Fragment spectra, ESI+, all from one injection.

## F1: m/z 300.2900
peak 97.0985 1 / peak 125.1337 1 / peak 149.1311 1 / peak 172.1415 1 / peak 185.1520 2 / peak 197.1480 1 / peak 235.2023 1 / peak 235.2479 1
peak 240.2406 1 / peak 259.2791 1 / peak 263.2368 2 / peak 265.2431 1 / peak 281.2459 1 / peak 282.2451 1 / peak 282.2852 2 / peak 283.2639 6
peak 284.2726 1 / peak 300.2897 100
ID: The ion is C18H38NO2+. Observed at 6.8 min.

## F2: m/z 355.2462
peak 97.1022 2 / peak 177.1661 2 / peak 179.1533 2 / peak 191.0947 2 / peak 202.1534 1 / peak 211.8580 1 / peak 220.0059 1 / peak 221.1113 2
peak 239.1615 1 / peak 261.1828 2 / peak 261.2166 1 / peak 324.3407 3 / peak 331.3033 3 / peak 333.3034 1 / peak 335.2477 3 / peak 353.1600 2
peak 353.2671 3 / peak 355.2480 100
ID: Fragments with one fitting formula: 97.1022 C7H13+. Formula: undetermined. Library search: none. Observed at 6.7 min.

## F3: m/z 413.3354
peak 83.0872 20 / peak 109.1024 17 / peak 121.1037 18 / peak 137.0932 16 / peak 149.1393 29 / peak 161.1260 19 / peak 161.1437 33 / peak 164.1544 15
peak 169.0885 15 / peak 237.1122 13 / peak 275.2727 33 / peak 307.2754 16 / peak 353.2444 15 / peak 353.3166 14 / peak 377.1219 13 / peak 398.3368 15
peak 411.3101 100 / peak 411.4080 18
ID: Mass differences fit C2H4O2 to 353.3166. Fragments with one fitting formula: 149.1393 C5H17N4O+. Formula: undetermined. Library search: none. Observed at 8.0 min.

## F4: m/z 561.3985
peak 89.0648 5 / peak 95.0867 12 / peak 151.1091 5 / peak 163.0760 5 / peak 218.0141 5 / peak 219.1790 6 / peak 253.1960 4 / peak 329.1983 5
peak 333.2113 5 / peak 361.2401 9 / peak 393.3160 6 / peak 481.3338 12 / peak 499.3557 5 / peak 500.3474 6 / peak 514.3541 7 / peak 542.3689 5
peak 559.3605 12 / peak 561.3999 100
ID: Tentative composition C28H58NaO9+. This ion alone may not settle the call. Observed at 6.7 min.

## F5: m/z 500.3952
peak 133.0869 4 / peak 162.1140 3 / peak 167.1075 3 C10H15O2+ / peak 177.1158 4 / peak 236.1476 67 C10H22NO5+ / peak 237.1577 8 / peak 243.2149 3 / peak 245.1404 13
peak 258.1459 3 / peak 313.2761 7 / peak 319.1365 10 / peak 339.2929 5 / peak 482.3864 8 C28H52NO5+ (H2O lost) / peak 483.3789 7 / peak 497.3229 4 / peak 497.3664 4
peak 498.3755 3 / peak 500.3942 100 C28H54NO6+ (precursor)
ID: Tentative composition C28H54NO6+. Estimated probability 0.60. Observed at 6.3 min.

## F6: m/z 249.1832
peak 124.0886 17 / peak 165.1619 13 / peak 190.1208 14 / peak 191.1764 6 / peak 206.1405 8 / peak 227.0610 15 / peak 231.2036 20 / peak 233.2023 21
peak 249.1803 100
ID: Tentative composition C14H26NaO2+. A better scan would help confirm this. Observed at 6.6 min.

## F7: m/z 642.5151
peak 87.0461 3 / peak 89.0612 4 / peak 111.1192 3 / peak 125.0628 3 / peak 133.0867 12 C6H13O3+ / peak 177.1117 6 C8H17O4+ / peak 221.1393 4 C10H21O5+ / peak 415.2550 6 C18H39O10+
peak 453.3307 4 / peak 559.4160 26 / peak 560.4233 18 / peak 581.4580 8 C31H65O9+ (C2H7NO lost) / peak 625.4891 19 C33H69O10+ (NH3 lost) / peak 626.4850 9 C32H68NO10+ (CH4 lost) / peak 639.4528 6 / peak 639.4864 4
peak 640.4534 5 / peak 642.5157 100 C33H72NO10+ (precursor)
ID: The ion is C33H72NO10+. Estimated probability 0.99. Observed at 7.7 min.

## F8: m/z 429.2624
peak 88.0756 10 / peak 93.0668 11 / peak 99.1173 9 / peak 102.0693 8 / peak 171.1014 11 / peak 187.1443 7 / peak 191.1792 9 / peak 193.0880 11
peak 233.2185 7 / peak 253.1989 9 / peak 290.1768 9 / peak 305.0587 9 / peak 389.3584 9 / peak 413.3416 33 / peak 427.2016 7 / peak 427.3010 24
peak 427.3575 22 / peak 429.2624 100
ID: Fragments with one fitting formula: 99.1173 C7H15+, 88.0756 C4H10NO+. Formula: undetermined. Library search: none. Observed at 8.0 min.

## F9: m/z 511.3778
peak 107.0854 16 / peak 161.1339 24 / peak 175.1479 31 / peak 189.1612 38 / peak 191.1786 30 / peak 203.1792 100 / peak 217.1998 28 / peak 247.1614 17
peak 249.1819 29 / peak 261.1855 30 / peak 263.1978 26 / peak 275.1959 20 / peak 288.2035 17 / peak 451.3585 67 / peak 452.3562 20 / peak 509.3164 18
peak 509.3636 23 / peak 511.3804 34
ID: The ion is C33H51O4+. Observed at 8.1 min.

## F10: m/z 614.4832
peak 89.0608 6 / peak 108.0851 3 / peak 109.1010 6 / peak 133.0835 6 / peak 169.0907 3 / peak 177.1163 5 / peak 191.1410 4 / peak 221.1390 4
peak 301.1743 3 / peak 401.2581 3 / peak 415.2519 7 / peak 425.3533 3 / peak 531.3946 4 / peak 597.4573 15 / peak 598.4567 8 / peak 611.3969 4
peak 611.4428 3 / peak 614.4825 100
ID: Tentative composition C31H68NO10+. A better scan would help confirm this. Observed at 6.6 min.

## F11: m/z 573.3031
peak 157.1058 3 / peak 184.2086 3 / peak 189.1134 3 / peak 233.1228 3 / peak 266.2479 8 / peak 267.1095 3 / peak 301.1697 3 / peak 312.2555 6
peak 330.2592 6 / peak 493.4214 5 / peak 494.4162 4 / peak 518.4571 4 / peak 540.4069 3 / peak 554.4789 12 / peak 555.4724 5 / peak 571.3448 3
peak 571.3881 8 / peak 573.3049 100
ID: Formula: undetermined. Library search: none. Observed at 7.6 min.

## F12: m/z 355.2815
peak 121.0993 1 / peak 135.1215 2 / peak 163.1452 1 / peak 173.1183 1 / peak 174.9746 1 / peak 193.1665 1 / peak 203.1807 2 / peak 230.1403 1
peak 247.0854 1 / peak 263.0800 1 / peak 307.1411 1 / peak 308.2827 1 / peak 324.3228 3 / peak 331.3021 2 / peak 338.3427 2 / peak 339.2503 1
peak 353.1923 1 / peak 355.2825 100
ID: Tentative composition C21H39O4+. A better scan would help confirm this. Observed at 6.7 min.

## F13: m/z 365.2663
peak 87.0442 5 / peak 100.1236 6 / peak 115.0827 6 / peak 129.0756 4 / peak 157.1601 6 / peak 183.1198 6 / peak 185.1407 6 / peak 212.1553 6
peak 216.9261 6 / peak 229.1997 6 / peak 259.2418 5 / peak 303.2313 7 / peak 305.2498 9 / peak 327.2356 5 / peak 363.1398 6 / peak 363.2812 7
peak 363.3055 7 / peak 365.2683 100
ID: Tentative composition C22H37O4+. A better scan would help confirm this. Observed at 7.1 min.

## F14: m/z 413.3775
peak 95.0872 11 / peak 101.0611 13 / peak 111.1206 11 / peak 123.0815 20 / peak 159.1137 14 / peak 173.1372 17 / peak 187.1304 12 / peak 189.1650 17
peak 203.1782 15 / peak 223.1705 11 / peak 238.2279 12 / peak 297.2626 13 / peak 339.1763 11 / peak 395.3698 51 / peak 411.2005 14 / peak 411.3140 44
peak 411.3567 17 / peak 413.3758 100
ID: Tentative composition C29H49O+. Observed at 8.0 min.

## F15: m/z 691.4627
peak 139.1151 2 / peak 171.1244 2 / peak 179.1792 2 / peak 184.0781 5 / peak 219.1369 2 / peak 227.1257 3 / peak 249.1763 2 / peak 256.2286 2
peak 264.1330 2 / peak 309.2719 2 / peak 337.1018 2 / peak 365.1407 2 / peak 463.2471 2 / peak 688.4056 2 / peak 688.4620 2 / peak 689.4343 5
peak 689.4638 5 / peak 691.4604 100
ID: Tentative composition C34H68NaO12+. This ion alone may not settle the call. Observed at 7.0 min.

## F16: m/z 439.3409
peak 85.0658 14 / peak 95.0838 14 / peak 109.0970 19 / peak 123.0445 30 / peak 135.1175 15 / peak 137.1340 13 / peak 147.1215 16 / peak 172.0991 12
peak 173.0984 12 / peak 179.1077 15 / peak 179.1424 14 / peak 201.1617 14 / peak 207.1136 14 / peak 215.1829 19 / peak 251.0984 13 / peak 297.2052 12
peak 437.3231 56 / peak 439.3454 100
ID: Fragments with one fitting formula: 135.1175 C10H15+, 85.0658 C5H9O+. Formula: undetermined. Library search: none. Observed at 7.8 min.

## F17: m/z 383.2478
peak 89.0591 5 C4H9O2+ / peak 107.0705 100 C4H11O3+ / peak 187.0274 18 C4H11O6S+ / peak 188.0358 5 / peak 303.2897 14 C18H39O3+ (SO3 lost) / peak 324.3266 20 / peak 327.1685 5
ID: [M+H]+ of C18H38O6S; a weak lead is 2-(2-tetradecoxyethoxy)ethyl hydrogen sulfate, CCCCCCCCCCCCCCOCCOCCOS(=O)(=O)O or something close to it. Estimated probability 0.62. Observed at 6.8 min.
Ranked candidates for C18H38O6S [M+H]+: 2-(2-tetradecoxyethoxy)ethyl hydrogen sulfate, CCCCCCCCCCCCCCOCCOCCOS(=O)(=O)O (0.62) | other (0.38)

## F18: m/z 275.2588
peak 95.0866 9 C7H11+ / peak 103.0758 6 C5H11O2+ / peak 173.1506 5 / peak 177.1573 6 / peak 234.1295 6 / peak 239.2742 7 / peak 257.1754 8 / peak 257.2487 100 C16H33O2+ (H2O lost)
peak 258.2433 6 / peak 259.1662 4 / peak 267.7616 6
ID: Tentative composition C16H35O3+. A better scan would help confirm this. Estimated probability 0.71. Observed at 7.7 min.

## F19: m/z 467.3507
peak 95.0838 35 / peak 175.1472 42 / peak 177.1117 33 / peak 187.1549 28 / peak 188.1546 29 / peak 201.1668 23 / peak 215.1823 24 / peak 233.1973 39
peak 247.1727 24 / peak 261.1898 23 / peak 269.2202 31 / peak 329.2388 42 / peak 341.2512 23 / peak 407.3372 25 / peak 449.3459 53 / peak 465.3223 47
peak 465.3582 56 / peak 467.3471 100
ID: Tentative composition C31H47O3+. A better scan would help confirm this. Much of the strong signal is not assigned to this ion. Observed at 8.0 min.

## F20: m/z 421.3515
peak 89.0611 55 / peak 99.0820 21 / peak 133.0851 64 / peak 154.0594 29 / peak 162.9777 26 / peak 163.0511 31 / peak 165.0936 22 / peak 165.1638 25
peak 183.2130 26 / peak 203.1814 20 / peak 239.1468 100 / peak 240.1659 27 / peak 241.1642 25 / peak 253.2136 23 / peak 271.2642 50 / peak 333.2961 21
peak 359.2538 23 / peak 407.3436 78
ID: Fragments with one fitting formula: 165.1638 C12H21+. Formula: undetermined. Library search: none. Observed at 6.7 min.

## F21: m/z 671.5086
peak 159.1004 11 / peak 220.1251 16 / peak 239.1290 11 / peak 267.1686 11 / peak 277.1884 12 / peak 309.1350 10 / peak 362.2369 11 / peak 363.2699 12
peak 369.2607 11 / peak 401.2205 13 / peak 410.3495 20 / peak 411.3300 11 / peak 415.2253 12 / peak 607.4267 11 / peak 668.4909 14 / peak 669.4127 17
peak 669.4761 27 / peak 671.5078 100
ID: Tentative composition C36H72NaO9+. This ion alone may not settle the call. Observed at 8.0 min.

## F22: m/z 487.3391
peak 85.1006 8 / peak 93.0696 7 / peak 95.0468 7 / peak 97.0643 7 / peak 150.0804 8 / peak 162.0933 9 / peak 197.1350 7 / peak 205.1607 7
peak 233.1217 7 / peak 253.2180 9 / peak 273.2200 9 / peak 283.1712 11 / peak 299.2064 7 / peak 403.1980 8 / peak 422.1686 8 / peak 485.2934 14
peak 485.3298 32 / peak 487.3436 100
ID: Tentative composition C30H47O5+. Observed at 6.5 min.

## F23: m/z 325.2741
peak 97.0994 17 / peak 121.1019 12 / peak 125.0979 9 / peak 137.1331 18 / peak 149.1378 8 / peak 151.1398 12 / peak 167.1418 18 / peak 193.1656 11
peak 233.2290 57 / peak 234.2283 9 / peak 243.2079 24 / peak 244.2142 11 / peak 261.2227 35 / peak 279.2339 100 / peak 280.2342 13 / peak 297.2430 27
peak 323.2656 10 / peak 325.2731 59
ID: Tentative composition C20H37O3+. Observed at 7.7 min.

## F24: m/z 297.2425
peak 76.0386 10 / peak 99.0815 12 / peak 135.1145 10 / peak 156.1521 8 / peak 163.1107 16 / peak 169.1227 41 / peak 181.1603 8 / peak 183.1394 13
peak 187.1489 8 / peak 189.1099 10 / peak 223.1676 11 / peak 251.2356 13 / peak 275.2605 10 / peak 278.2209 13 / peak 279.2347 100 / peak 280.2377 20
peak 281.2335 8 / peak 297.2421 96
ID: The ion is C18H33O3+. Observed at 6.4 min.

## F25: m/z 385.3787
peak 324.3260 100 C21H42NO+ (C2H7NO lost) / peak 325.3313 16 / peak 385.3792 73 C23H49N2O2+ (precursor)
ID: Likely formula C23H48N2O2 ([M+H]+, ion C23H49N2O2+). Estimated probability 0.71. Observed at 6.7 min.
Ranked candidates for C23H48N2O2 [M+H]+: N,N-dimethyl-3-(octadecanoylamino)propan-1-amine oxide, CCCCCCCCCCCCCCCCCC(=O)NCCC[N+](C)(C)[O-] (0.49) | other (0.51)

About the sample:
Sample origin: Homo sapiens
Mass spectrometer: maXis
Preparation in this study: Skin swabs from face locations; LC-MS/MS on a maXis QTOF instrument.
Material: facial skin swab
Treatment: Colgate facial cleanser
Time: day 1, 0 hours after first use
Dataset: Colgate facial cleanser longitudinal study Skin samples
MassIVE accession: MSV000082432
